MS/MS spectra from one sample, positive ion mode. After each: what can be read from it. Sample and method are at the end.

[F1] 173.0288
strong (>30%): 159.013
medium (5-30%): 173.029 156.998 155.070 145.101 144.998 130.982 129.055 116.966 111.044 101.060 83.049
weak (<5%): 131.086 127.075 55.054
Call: Low-mass fragments fit 111.044 C6H7O2+, 101.060 C5H9O2+, 83.049 C5H7O+. Elutes at 13.5 min.

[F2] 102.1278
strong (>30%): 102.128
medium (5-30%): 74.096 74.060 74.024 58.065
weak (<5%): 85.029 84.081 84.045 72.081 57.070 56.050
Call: Ion C6H16N+, likely [M+H]+ of C6H15N; structure open. Elutes at 13.5 min.

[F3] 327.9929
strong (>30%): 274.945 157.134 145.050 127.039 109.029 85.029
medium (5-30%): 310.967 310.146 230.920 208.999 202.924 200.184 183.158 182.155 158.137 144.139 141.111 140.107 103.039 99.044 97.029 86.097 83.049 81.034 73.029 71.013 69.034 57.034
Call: Precursor loses NH3 to 310.967. Low-mass fragments fit 127.039 C6H7O3+, 109.029 C6H5O2+, 103.039 C4H7O3+, 99.044 C5H7O2+, 97.029 C5H5O2+, 86.097 C5H12N+, 85.029 C4H5O2+, 83.049 C5H7O+, 81.034 C5H5O+, 73.029 C3H5O2+, 71.013 C3H3O2+, 69.034 C4H5O+, 57.034 C3H5O+. Elutes at 13.5 min.

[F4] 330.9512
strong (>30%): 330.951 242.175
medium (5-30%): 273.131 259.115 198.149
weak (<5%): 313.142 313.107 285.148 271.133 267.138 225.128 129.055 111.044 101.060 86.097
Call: Tentative composition C8H11Cl3NaO6+. This ion alone may not settle the call. Elutes at 13.5 min.

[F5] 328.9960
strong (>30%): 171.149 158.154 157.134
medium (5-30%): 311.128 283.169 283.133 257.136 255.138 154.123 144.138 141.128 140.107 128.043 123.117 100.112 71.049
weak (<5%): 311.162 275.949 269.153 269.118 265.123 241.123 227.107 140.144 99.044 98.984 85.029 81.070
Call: Low-mass fragments fit 123.117 C9H15+, 100.112 C6H14N+, 71.049 C4H7O+. Elutes at 13.6 min.

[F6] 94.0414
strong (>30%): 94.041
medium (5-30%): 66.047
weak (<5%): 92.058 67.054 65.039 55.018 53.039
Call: Precursor loses CO to 66.047. Low-mass fragments fit 65.039 C5H5+, 53.039 C4H5+. Elutes at 13.6 min.

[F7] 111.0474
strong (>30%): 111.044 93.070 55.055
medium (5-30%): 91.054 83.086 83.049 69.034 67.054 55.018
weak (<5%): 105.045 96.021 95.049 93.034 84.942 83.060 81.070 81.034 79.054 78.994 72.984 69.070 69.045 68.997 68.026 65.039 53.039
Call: No annotation. Elutes at 13.6 min.

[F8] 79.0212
strong (>30%): 79.021 [C2H7OS+ precursor] 63.998
medium (5-30%): 62.019 61.011 [C2H5S+ loss of H2O]
weak (<5%): 62.990
Call: [M+H]+ of C2H6OS: Dimethyl sulfoxide, C[S+](C)[O-]. Elutes at 13.6 min.
Candidates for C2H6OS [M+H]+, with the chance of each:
  0.90 Dimethyl sulfoxide, C[S+](C)[O-]
  0.10 not listed

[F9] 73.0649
strong (>30%): 73.065 [C4H9O+ precursor] 55.055 [C4H7+ loss of H2O]
weak (<5%): 58.042 53.039 53.002
Call: Ion C4H9O+, likely [M+H]+ of C4H8O; structure open. Likely class: Organooxygen compounds. Elutes at 13.6 min.
Candidates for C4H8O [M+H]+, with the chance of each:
  0.47 Butanone, CCC(C)=O
  0.11 2-methylpropanal, CC(C)C=O
  0.42 not listed

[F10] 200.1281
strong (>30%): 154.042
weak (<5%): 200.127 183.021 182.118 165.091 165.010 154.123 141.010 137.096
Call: Tentative composition C10H18NO3+. Some main peaks are unassigned, so the spectrum may be mixed. Elutes at 13.7 min.

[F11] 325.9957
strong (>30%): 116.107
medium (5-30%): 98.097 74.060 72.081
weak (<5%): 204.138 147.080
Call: The ion is C8H15Cl3NO6+. A better scan would help confirm this. Elutes at 13.7 min.

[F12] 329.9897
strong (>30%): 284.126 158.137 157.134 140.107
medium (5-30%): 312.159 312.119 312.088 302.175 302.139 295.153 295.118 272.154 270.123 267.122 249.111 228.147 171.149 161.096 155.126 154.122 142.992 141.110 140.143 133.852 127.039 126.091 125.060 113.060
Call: Low-mass fragments fit 127.039 C6H7O3+. Elutes at 13.7 min.

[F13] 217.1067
strong (>30%): 217.106 [C10H17O5+ precursor] 155.070 [C8H11O3+ loss of C2H6O2]
medium (5-30%): 173.081 [C8H13O4+ loss of C2H4O] 171.117 129.055 [C6H9O3+ loss of C4H8O2] 111.044 [C6H7O2+] 101.060 [C5H9O2+] 83.086 [C6H11+] 83.049 [C5H7O+]
weak (<5%): 199.112 199.097 [C10H15O4+ loss of H2O] 189.127 189.091 175.112 175.075 161.096 157.101 127.075 [C7H11O2+ loss of C3H6O3] 111.080 89.060 89.023 87.044 85.065 [C5H9O+] 55.054
Call: [M+H]+ of C10H16O5; a weak lead is Lactone G (AA-DEG), O=C1CCCCC(=O)OCCOCCO1 or something close to it. Elutes at 13.7 min.
Candidates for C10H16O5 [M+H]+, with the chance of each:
  0.46 Lactone G (AA-DEG), O=C1CCCCC(=O)OCCOCCO1
  0.54 not listed

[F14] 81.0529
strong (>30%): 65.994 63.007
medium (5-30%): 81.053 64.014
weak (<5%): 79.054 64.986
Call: Tentative composition C5H6N+. The selected precursor is its M+1 isotope peak. Elutes at 13.7 min.

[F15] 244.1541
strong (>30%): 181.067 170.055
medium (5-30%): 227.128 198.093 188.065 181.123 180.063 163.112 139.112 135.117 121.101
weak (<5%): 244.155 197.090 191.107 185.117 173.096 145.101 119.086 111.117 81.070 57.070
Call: Ion C12H22NO4+, likely [M+NH4]+ of C12H18O4; structure open. Some main peaks are unassigned, so the spectrum may be mixed. Elutes at 13.8 min.

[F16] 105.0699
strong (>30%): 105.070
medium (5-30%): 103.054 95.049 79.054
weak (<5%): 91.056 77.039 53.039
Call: The ion is C8H9+. Elutes at 13.8 min.

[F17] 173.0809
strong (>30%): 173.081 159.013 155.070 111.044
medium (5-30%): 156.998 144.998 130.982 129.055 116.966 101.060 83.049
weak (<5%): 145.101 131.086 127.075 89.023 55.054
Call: The ion is C8H13O4+. Possibly formed in the source. Elutes at 13.8 min.

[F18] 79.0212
strong (>30%): 79.021 [C2H7OS+ precursor] 63.998
medium (5-30%): 62.019 61.011 [C2H5S+ loss of H2O]
weak (<5%): 62.990
Call: [M+H]+ of C2H6OS: Dimethyl sulfoxide, C[S+](C)[O-]. Elutes at 13.8 min.
Candidates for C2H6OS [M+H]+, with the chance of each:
  0.90 Dimethyl sulfoxide, C[S+](C)[O-]
  0.10 not listed

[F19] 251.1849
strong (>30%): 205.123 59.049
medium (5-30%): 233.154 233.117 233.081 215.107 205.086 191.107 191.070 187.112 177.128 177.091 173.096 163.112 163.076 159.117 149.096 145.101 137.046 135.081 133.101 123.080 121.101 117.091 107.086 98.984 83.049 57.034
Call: Tentative composition C12H27O5+. Elutes at 13.8 min.

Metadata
Acquired on: Q Exactive HF
Setting: river, Luxembourg monitoring
Extract: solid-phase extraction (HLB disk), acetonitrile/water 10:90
Method: LC-HRMS Q Exactive HF, positive mode
Material: river surface water
Dataset: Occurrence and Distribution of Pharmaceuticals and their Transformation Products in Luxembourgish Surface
